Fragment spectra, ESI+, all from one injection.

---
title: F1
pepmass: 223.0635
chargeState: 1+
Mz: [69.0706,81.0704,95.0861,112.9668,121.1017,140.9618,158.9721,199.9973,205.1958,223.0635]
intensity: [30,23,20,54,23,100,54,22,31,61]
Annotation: Unassigned. tR 636 s.

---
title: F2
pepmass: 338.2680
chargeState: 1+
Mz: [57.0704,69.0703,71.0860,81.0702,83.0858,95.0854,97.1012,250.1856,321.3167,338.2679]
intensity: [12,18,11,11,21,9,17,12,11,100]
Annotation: Ion formula C20H36NO3+; adduct and structure open. A better scan would help confirm this. tR 665 s.
Peaks: 57.0704 = C4H9+ | 69.0703 = C5H9+ | 71.0860 = C5H11+ | 81.0702 = C6H9+ | 83.0858 = C6H11+ | 95.0854 = C7H11+ | 97.1012 = C7H13+ | 338.2679 = C20H36NO3+ (precursor)

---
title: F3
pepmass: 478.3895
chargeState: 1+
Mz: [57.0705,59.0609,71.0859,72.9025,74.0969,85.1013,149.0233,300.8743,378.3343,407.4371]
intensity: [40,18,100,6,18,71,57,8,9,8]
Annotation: Ion C29H52NO4+, likely [M+NH4]+ of C29H48O4; structure open. Likely class: Benzene and substituted derivatives. tR 700 s.
Peaks: 57.0705 = C4H9+ | 71.0859 = C5H11+ | 85.1013 = C6H13+ | 149.0233 = C8H5O3+
Candidates for C29H48O4 [M+NH4]+, with the chance of each: 1-O-decyl 2-O-undecyl benzene-1,2-dicarboxylate, CCCCCCCCCCCOC(=O)c1ccccc1C(=O)OCCCCCCCCCC (0.16) | CC(C)CCCCCCCCOC(=O)c1ccccc1C(=O)OCCCCCCCC(C)C (0.04) | none of these (0.80)

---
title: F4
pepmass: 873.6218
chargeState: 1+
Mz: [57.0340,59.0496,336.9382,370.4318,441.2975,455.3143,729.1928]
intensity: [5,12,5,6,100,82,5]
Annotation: No confident match or formula. tR 761 s.

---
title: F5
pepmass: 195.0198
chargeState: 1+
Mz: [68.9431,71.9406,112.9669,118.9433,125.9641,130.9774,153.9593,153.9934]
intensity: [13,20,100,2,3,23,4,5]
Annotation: Reads as inorganic or metal-containing ion. tR 847 s.

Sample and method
Mass spectrometer: Q Exactive
This injection: material: Fries; extract: methanol-water 1:1; method: reverse phase C18, positive ESI, Q Exactive
Study: Burger ingredients common human diet
